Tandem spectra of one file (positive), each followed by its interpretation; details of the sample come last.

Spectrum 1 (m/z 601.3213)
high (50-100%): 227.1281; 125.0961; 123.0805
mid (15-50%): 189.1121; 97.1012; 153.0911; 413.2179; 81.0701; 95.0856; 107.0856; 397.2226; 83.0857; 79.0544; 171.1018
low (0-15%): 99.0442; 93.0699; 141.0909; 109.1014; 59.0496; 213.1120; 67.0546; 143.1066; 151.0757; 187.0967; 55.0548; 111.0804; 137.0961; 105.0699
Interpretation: Ion C30H49O12+, likely [M+H]+ of C30H48O12; structure open. A better scan would help confirm this. Estimated probability 0.86. Elutes at 215 s.
Peak assignments: 413.2179 = C21H33O8+ | 397.2226 = C21H33O7+ | 227.1281 = C12H19O4+ | 213.1120 = C11H17O4+ | 189.1121 = C9H17O4+ | 187.0967 = C9H15O4+ | 171.1018 = C9H15O3+ | 153.0911 = C9H13O2+ | 151.0757 = C9H11O2+ | 143.1066 = C8H15O2+ | 141.0909 = C8H13O2+ | 137.0961 = C9H13O+ | 111.0804 = C7H11O+ | 109.1014 = C8H13+ | 107.0856 = C8H11+ | 105.0699 = C8H9+ | 99.0442 = C5H7O2+ | 97.1012 = C7H13+ | 95.0856 = C7H11+ | 93.0699 = C7H9+ | 83.0857 = C6H11+ | 81.0701 = C6H9+ | 79.0544 = C6H7+ | 67.0546 = C5H7+ | 59.0496 = C3H7O+ | 55.0548 = C4H7+

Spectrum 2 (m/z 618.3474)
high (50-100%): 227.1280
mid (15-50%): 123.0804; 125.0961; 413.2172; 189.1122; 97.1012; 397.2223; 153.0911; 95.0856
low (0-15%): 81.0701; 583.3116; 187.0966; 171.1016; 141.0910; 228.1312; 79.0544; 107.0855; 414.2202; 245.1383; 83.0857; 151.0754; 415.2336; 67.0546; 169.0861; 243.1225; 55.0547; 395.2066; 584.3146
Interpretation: Ranked ion formulas (unconfirmed): C30H52NO12+ (93% of fragment height). Losses from the precursor: H2O + NH3 to 583.3116. Fragments with one fitting formula: 107.0855 C8H11+, 97.1012 C7H13+, 95.0856 C7H11+, 83.0857 C6H11+, 81.0701 C6H9+, 79.0544 C6H7+, 67.0546 C5H7+, 55.0547 C4H7+. Elutes at 215 s.

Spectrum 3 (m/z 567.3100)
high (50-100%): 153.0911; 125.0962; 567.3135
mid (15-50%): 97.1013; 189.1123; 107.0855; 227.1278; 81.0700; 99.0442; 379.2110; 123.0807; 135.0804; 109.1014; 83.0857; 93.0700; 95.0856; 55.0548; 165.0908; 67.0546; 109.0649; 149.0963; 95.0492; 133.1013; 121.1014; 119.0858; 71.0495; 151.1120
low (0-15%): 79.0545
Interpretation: Ranked ion formulas (unconfirmed): C37H43O5+ (95% of fragment height). Fragments with one fitting formula: 133.1013 C10H13+, 119.0858 C9H11+, 109.1014 C8H13+, 107.0855 C8H11+, 97.1013 C7H13+, 95.0856 C7H11+, 93.0700 C7H9+, 83.0857 C6H11+, 81.0700 C6H9+, 79.0545 C6H7+, 71.0495 C4H7O+, 67.0546 C5H7+, 55.0548 C4H7+. Elutes at 219 s.

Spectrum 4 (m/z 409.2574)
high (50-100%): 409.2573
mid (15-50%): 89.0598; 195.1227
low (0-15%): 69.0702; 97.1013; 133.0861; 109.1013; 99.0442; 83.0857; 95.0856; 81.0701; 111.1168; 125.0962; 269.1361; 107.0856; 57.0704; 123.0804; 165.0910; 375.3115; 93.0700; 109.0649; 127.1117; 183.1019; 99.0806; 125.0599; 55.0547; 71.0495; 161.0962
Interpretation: Ranked ion formulas (unconfirmed): C23H37O6+ (91% of fragment height). Fragments with one fitting formula: 111.1168 C8H15+, 109.1013 C8H13+, 107.0856 C8H11+, 97.1013 C7H13+, 95.0856 C7H11+, 93.0700 C7H9+, 89.0598 C4H9O2+, 83.0857 C6H11+, 81.0701 C6H9+, 71.0495 C4H7O+, 69.0702 C5H9+, 57.0704 C4H9+, 55.0547 C4H7+. Possible markers: 89.0598 (polyethylene glycol unit). Elutes at 216 s.

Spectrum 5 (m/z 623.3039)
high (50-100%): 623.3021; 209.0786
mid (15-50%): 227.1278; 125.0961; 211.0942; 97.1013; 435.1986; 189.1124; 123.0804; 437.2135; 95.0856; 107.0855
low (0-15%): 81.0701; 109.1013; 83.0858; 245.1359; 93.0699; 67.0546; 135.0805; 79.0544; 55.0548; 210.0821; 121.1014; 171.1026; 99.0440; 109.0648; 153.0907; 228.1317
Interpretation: Best ion formula, uncertain: C30H48NaO12+. Estimated probability 0.58. Elutes at 215 s.
Peak assignments: 623.3021 = precursor | 437.2135 = C21H34NaO8+ | 435.1986 = C21H32NaO8+ | 245.1359 = C10H22NaO5+ | 227.1278 = C12H19O4+ | 211.0942 = C9H16NaO4+ | 209.0786 = C9H14NaO4+ | 189.1124 = C9H17O4+ | 171.1026 = C9H15O3+ | 153.0907 = C9H13O2+ | 135.0805 = C9H11O+ | 109.1013 = C8H13+ | 109.0648 = C7H9O+ | 107.0855 = C8H11+ | 99.0440 = C5H7O2+ | 97.1013 = C7H13+ | 95.0856 = C7H11+ | 93.0699 = C7H9+ | 83.0858 = C6H11+ | 81.0701 = C6H9+ | 79.0544 = C6H7+ | 67.0546 = C5H7+ | 55.0548 = C4H7+

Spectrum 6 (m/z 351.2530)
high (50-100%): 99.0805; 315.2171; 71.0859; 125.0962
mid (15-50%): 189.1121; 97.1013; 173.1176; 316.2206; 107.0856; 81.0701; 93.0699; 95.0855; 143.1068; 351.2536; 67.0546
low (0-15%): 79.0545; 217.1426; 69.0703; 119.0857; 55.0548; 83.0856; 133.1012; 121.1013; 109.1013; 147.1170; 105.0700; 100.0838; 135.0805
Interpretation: Ion C21H35O4+, likely [M+H]+ of C21H34O4; structure open. Estimated probability 0.82. Elutes at 216 s.
Peak assignments: 351.2536 = precursor | 217.1426 = C11H21O4+ | 189.1121 = C9H17O4+ | 173.1176 = C9H17O3+ | 147.1170 = C11H15+ | 143.1068 = C8H15O2+ | 135.0805 = C9H11O+ | 133.1012 = C10H13+ | 119.0857 = C9H11+ | 109.1013 = C8H13+ | 107.0856 = C8H11+ | 105.0700 = C8H9+ | 99.0805 = C6H11O+ | 97.1013 = C7H13+ | 95.0855 = C7H11+ | 93.0699 = C7H9+ | 83.0856 = C6H11+ | 81.0701 = C6H9+ | 79.0545 = C6H7+ | 71.0859 = C5H11+ | 69.0703 = C5H9+ | 67.0546 = C5H7+ | 55.0548 = C4H7+

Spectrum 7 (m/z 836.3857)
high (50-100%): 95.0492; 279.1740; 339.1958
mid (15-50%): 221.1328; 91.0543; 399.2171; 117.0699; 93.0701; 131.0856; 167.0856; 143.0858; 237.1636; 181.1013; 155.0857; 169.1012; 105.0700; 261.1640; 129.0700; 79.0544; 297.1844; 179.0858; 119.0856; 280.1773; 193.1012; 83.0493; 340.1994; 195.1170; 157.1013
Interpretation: Fragments with one fitting formula: 169.1012 C13H13+, 157.1013 C12H13+, 155.0857 C12H11+, 143.0858 C11H11+, 131.0856 C10H11+, 129.0700 C10H9+, 119.0856 C9H11+, 117.0699 C9H9+, 105.0700 C8H9+, 93.0701 C7H9+, 91.0543 C7H7+, 79.0544 C6H7+. Possible markers: 91.0543 (benzyl or tropylium). Elutes at 216 s.

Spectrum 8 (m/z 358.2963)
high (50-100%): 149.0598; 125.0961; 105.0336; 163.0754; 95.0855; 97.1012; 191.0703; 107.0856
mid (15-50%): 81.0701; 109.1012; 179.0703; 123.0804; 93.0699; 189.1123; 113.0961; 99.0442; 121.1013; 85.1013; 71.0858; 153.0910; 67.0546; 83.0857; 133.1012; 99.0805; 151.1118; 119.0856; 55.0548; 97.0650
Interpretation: Best ion formula, uncertain: C20H40NO4+. A better scan would help confirm this. Estimated probability 0.78. Elutes at 218 s.
Peak assignments: 189.1123 = C9H17O4+ | 163.0754 = C10H11O2+ | 153.0910 = C9H13O2+ | 151.1118 = C10H15O+ | 149.0598 = C9H9O2+ | 133.1012 = C10H13+ | 119.0856 = C9H11+ | 113.0961 = C7H13O+ | 109.1012 = C8H13+ | 107.0856 = C8H11+ | 105.0336 = C7H5O+ | 99.0805 = C6H11O+ | 99.0442 = C5H7O2+ | 97.1012 = C7H13+ | 97.0650 = C6H9O+ | 95.0855 = C7H11+ | 93.0699 = C7H9+ | 85.1013 = C6H13+ | 83.0857 = C6H11+ | 81.0701 = C6H9+ | 71.0858 = C5H11+ | 67.0546 = C5H7+ | 55.0548 = C4H7+

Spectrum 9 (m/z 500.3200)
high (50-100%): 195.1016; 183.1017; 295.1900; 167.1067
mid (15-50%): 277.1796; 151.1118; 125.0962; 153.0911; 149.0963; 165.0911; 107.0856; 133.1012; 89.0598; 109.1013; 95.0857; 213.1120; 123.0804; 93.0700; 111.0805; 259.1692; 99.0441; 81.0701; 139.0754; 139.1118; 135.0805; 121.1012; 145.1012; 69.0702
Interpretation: Ion C26H46NO8+, likely [M+NH4]+ of C26H42O8; structure open. A better scan would help confirm this. Estimated probability 0.86. Elutes at 218 s.
Peak assignments: 295.1900 = C17H27O4+ | 277.1796 = C17H25O3+ | 259.1692 = C17H23O2+ | 213.1120 = C11H17O4+ | 195.1016 = C11H15O3+ | 183.1017 = C10H15O3+ | 167.1067 = C10H15O2+ | 165.0911 = C10H13O2+ | 153.0911 = C9H13O2+ | 151.1118 = C10H15O+ | 149.0963 = C10H13O+ | 145.1012 = C11H13+ | 139.1118 = C9H15O+ | 139.0754 = C8H11O2+ | 135.0805 = C9H11O+ | 133.1012 = C10H13+ | 111.0805 = C7H11O+ | 109.1013 = C8H13+ | 107.0856 = C8H11+ | 99.0441 = C5H7O2+ | 95.0857 = C7H11+ | 93.0700 = C7H9+ | 89.0598 = C4H9O2+ | 81.0701 = C6H9+ | 69.0702 = C5H9+

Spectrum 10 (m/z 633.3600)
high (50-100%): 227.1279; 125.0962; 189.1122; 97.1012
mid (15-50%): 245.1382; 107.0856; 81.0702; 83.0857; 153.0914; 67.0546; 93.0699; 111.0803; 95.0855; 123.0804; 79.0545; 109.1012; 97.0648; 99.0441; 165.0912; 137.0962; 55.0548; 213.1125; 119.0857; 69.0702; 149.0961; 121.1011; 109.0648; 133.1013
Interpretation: Fragments with one fitting formula: 133.1013 C10H13+, 119.0857 C9H11+, 109.1012 C8H13+, 107.0856 C8H11+, 97.1012 C7H13+, 95.0855 C7H11+, 93.0699 C7H9+, 83.0857 C6H11+, 81.0702 C6H9+, 79.0545 C6H7+, 69.0702 C5H9+, 67.0546 C5H7+, 55.0548 C4H7+. Elutes at 215 s.

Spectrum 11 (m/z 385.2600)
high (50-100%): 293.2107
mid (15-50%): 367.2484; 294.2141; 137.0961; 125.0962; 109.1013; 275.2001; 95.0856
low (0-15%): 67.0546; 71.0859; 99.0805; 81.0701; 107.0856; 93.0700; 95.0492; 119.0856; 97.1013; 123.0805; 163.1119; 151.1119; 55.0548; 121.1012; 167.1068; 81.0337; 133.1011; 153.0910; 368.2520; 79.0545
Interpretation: Best ion formula, uncertain: C21H37O6+. Another ion of the same compound would help confirm this. Estimated probability 0.87. Elutes at 218 s.
Peak assignments: 367.2484 = C21H35O5+ | 293.2107 = C18H29O3+ | 275.2001 = C18H27O2+ | 167.1068 = C10H15O2+ | 163.1119 = C11H15O+ | 153.0910 = C9H13O2+ | 151.1119 = C10H15O+ | 137.0961 = C9H13O+ | 133.1011 = C10H13+ | 119.0856 = C9H11+ | 109.1013 = C8H13+ | 107.0856 = C8H11+ | 99.0805 = C6H11O+ | 97.1013 = C7H13+ | 95.0856 = C7H11+ | 95.0492 = C6H7O+ | 93.0700 = C7H9+ | 81.0701 = C6H9+ | 81.0337 = C5H5O+ | 79.0545 = C6H7+ | 71.0859 = C5H11+ | 67.0546 = C5H7+ | 55.0548 = C4H7+

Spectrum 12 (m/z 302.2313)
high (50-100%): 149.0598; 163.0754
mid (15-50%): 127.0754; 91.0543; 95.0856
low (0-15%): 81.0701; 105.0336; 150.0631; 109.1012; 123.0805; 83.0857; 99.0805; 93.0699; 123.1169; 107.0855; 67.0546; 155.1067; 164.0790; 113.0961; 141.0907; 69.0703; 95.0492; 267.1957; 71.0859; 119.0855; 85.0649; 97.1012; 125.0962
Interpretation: Ranked ion formulas (unconfirmed): C16H32NO4+ (92% of fragment height). Fragments with one fitting formula: 123.1169 C9H15+, 109.1012 C8H13+, 97.1012 C7H13+, 95.0856 C7H11+, 93.0699 C7H9+, 91.0543 C7H7+, 83.0857 C6H11+, 81.0701 C6H9+, 71.0859 C5H11+, 69.0703 C5H9+, 67.0546 C5H7+. Possible markers: 91.0543 (benzyl or tropylium). Elutes at 216 s.

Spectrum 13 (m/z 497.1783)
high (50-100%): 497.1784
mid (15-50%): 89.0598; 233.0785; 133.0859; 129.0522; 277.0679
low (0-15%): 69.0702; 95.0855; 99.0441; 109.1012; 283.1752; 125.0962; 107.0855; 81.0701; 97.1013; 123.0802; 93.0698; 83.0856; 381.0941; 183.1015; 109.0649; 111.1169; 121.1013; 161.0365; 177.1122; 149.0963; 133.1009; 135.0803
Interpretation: Ion C25H30NaO9+, likely [M+Na]+ of C25H30O9; structure open. A better scan would help confirm this. Estimated probability 0.83. Elutes at 218 s.
Peak assignments: 497.1784 = precursor | 381.0941 = C19H18NaO7+ | 277.0679 = C12H14NaO6+ | 233.0785 = C11H14NaO4+ | 183.1015 = C10H15O3+ | 177.1122 = C8H17O4+ | 149.0963 = C10H13O+ | 135.0803 = C9H11O+ | 133.1009 = C10H13+ | 133.0859 = C6H13O3+ | 129.0522 = C4H10NaO3+ | 111.1169 = C8H15+ | 109.1012 = C8H13+ | 109.0649 = C7H9O+ | 107.0855 = C8H11+ | 99.0441 = C5H7O2+ | 97.1013 = C7H13+ | 95.0855 = C7H11+ | 93.0698 = C7H9+ | 89.0598 = C4H9O2+ | 83.0856 = C6H11+ | 81.0701 = C6H9+ | 69.0702 = C5H9+

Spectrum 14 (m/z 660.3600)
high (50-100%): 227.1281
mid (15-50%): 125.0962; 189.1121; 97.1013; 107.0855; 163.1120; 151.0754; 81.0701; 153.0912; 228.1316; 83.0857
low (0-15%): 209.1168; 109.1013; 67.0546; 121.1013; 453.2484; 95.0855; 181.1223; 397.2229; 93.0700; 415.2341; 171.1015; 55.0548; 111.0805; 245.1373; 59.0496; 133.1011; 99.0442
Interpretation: Best ion formula, uncertain: C32H54NO13+. This spectrum alone may not be enough to confirm it. Estimated probability 0.54. Elutes at 220 s.
Peak assignments: 453.2484 = C24H37O8+ | 415.2341 = C21H35O8+ | 397.2229 = C21H33O7+ | 245.1373 = C12H21O5+ | 227.1281 = C12H19O4+ | 209.1168 = C12H17O3+ | 189.1121 = C9H17O4+ | 181.1223 = C11H17O2+ | 171.1015 = C9H15O3+ | 163.1120 = C11H15O+ | 153.0912 = C9H13O2+ | 151.0754 = C9H11O2+ | 133.1011 = C10H13+ | 111.0805 = C7H11O+ | 109.1013 = C8H13+ | 107.0855 = C8H11+ | 99.0442 = C5H7O2+ | 97.1013 = C7H13+ | 95.0855 = C7H11+ | 93.0700 = C7H9+ | 83.0857 = C6H11+ | 81.0701 = C6H9+ | 67.0546 = C5H7+ | 59.0496 = C3H7O+ | 55.0548 = C4H7+

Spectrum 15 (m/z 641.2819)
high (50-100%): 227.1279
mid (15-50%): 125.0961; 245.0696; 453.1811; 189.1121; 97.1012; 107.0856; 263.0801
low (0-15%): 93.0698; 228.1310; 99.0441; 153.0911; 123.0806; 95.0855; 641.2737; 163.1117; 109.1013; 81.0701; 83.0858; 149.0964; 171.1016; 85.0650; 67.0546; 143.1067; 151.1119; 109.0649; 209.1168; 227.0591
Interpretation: Fragments with one fitting formula: 149.0964 C10H13O+, 109.1013 C8H13+, 107.0856 C8H11+, 97.1012 C7H13+, 95.0855 C7H11+, 93.0698 C7H9+, 83.0858 C6H11+, 81.0701 C6H9+, 67.0546 C5H7+. Elutes at 219 s.

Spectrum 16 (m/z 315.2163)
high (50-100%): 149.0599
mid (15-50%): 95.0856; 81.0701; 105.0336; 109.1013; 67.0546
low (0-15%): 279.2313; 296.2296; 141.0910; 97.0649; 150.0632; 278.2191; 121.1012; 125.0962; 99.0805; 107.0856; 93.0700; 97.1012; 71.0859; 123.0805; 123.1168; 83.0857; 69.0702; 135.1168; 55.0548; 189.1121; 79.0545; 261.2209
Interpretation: Ion C17H31O5+, likely [M+H]+ of C17H30O5; structure open. Estimated probability 0.79. Elutes at 219 s.
Peak assignments: 189.1121 = C9H17O4+ | 149.0599 = C9H9O2+ | 141.0910 = C8H13O2+ | 135.1168 = C10H15+ | 123.1168 = C9H15+ | 109.1013 = C8H13+ | 107.0856 = C8H11+ | 105.0336 = C7H5O+ | 99.0805 = C6H11O+ | 97.1012 = C7H13+ | 97.0649 = C6H9O+ | 95.0856 = C7H11+ | 93.0700 = C7H9+ | 83.0857 = C6H11+ | 81.0701 = C6H9+ | 79.0545 = C6H7+ | 71.0859 = C5H11+ | 69.0702 = C5H9+ | 67.0546 = C5H7+ | 55.0548 = C4H7+

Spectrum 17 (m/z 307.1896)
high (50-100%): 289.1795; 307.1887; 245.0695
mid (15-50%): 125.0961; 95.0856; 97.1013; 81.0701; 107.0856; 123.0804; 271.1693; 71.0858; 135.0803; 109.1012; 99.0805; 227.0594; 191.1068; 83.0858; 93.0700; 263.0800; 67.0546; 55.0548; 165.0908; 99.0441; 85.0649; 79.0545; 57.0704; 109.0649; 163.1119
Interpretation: A weak lead: FA 18:5;O2, C18H26O4, [M+H]+. A better scan would help confirm this. Estimated probability 0.51. Elutes at 216 s.
Peak assignments: 307.1887 = precursor | 289.1795 = C18H25O3+ | 271.1693 = C18H23O2+ | 191.1068 = C12H15O2+ | 165.0908 = C10H13O2+ | 163.1119 = C11H15O+ | 135.0803 = C9H11O+ | 109.1012 = C8H13+ | 109.0649 = C7H9O+ | 107.0856 = C8H11+ | 99.0805 = C6H11O+ | 99.0441 = C5H7O2+ | 97.1013 = C7H13+ | 95.0856 = C7H11+ | 93.0700 = C7H9+ | 85.0649 = C5H9O+ | 83.0858 = C6H11+ | 81.0701 = C6H9+ | 79.0545 = C6H7+ | 71.0858 = C5H11+ | 67.0546 = C5H7+ | 57.0704 = C4H9+ | 55.0548 = C4H7+

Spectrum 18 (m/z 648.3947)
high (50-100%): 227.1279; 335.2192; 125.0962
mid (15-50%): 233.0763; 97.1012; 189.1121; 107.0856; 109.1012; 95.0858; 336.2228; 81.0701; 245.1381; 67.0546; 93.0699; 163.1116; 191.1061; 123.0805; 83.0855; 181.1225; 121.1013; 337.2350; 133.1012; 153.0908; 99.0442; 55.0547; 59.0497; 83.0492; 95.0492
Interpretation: Ion C32H58NO12+, likely [M+NH4]+ of C32H54O12; structure open. A better scan would help confirm this. Estimated probability 0.81. Elutes at 219 s.
Peak assignments: 245.1381 = C12H21O5+ | 227.1279 = C12H19O4+ | 191.1061 = C12H15O2+ | 189.1121 = C9H17O4+ | 181.1225 = C11H17O2+ | 163.1116 = C11H15O+ | 153.0908 = C9H13O2+ | 133.1012 = C10H13+ | 109.1012 = C8H13+ | 107.0856 = C8H11+ | 99.0442 = C5H7O2+ | 97.1012 = C7H13+ | 95.0858 = C7H11+ | 95.0492 = C6H7O+ | 93.0699 = C7H9+ | 83.0855 = C6H11+ | 83.0492 = C5H7O+ | 81.0701 = C6H9+ | 67.0546 = C5H7+ | 59.0497 = C3H7O+ | 55.0547 = C4H7+

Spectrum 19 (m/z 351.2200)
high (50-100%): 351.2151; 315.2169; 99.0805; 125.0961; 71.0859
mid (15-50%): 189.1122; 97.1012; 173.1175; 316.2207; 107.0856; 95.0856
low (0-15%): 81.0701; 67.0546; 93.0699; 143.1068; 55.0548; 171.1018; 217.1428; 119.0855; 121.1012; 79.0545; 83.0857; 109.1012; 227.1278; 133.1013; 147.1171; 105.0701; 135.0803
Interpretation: Ranked ion formulas (unconfirmed): C17H35O5S+ (95% of fragment height). Top candidate: [M+H]+ of C17H34O5S. Under C17H35O5S+: peaks explained: 315.2169 C17H31O5+, 217.1428 C11H21O4+, 189.1122 C9H17O4+, 173.1175 C9H17O3+, 171.1018 C9H15O3+, 147.1171 C11H15+, 143.1068 C8H15O2+, 135.0803 C9H11O+, 133.1013 C10H13+, 119.0855 C9H11+, 109.1012 C8H13+, 107.0856 C8H11+, 105.0701 C8H9+, 99.0805 C6H11O+, 97.1012 C7H13+, 95.0856 C7H11+, 93.0699 C7H9+, 83.0857 C6H11+, 81.0701 C6H9+, 79.0545 C6H7+, 71.0859 C5H11+, 67.0546 C5H7+, 55.0548 C4H7+. Elutes at 217 s.

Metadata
Sample origin: Homo sapiens
Instrument: Q Exactive
Study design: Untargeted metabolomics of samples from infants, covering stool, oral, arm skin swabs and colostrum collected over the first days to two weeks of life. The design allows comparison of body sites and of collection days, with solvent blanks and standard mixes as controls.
Extract: ethanol-water (9:1)
Method: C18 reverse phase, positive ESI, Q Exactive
Time: day 1
Material: arm skin swab
Keywords: SEED, untargeted metabolomics, fecal
